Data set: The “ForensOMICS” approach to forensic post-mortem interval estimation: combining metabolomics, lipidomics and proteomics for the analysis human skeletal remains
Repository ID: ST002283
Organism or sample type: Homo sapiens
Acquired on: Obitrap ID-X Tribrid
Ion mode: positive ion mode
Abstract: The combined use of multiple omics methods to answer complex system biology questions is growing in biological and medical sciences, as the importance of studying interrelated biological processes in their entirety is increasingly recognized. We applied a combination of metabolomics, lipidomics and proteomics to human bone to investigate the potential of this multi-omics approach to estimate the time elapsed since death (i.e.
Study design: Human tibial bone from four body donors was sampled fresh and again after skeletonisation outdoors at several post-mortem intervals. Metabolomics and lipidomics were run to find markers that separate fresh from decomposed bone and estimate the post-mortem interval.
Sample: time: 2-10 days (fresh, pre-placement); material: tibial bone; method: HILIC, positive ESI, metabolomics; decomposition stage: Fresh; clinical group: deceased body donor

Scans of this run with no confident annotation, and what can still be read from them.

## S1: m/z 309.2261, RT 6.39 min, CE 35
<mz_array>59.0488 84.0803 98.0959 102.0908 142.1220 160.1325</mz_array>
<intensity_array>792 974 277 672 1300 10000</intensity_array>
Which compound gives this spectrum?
Unassigned. The spectrum may be mixed.

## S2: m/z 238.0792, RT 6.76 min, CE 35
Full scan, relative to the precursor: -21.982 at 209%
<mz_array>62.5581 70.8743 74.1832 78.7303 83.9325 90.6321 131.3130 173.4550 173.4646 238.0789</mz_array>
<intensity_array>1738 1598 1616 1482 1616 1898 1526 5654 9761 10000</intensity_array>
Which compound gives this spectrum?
The ion is C8H13N3NaO4+. This ion alone may not settle the call. Some main peaks are unassigned, so the spectrum may be mixed.

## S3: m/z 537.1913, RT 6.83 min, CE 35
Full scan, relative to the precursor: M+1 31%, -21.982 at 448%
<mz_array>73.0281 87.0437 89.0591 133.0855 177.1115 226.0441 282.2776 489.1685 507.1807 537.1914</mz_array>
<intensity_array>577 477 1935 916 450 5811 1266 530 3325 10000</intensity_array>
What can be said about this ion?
Neutral losses: CH2O to 507.1807.

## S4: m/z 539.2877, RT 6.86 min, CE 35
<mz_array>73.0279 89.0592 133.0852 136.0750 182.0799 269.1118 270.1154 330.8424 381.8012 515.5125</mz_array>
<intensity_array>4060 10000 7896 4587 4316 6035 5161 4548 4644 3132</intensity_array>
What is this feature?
Ion C25H40N5O8+, likely [M+NH4]+ of C25H36N4O8; structure open. What was isolated is the M+1 isotope of that ion. (p = 0.75) The spectrum may be mixed.

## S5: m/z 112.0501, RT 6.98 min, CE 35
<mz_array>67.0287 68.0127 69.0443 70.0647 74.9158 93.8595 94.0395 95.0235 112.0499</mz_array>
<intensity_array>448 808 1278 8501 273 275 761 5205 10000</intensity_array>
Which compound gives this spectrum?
[M+H]+ of C4H5N3O, probably Cytosine, N=c1ccnc(O)[nH]1.

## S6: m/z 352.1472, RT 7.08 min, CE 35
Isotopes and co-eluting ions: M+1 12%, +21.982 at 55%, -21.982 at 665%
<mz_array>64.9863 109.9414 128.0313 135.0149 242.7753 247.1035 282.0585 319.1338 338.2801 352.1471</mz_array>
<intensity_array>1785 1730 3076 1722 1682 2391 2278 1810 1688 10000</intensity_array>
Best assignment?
The ion is C14H23N3NaO6+. This scan alone may not settle the call.

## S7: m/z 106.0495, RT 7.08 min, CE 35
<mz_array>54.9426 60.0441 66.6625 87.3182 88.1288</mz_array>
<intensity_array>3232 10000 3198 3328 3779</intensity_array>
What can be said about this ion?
The ion is C3H8NO3+. This scan alone may not settle the call. Some main peaks are unassigned, so the spectrum may be mixed.

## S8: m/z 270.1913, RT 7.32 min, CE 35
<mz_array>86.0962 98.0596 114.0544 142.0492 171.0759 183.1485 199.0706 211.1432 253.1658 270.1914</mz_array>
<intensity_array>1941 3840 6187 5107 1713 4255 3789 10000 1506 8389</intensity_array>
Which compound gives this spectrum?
Ion C12H24N5O2+, likely [M+H]+ of C12H23N5O2; structure open. (p = 0.74) The spectrum may be mixed.
Structure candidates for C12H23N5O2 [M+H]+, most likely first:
cyclo(L-Leu-Arg), CC(C)CC1NC(=O)C(CCCNC(=N)N)NC1=O (0.33)
CCC(C)C1NC(=O)C(CCCNC(=N)N)NC1=O (in silico) (0.05)
none of these (0.62)
Peak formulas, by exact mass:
m/z 86.0962 C5H12N+ loss of C7H12N4O2
m/z 98.0596 C5H8NO+ loss of C7H16N4O
m/z 114.0544 C5H8NO2+ loss of C7H16N4
m/z 183.1485 C10H19N2O+ loss of C2H5N3O
m/z 211.1432 C11H19N2O2+ loss of CH5N3
m/z 270.1914 C12H24N5O2+ (precursor)
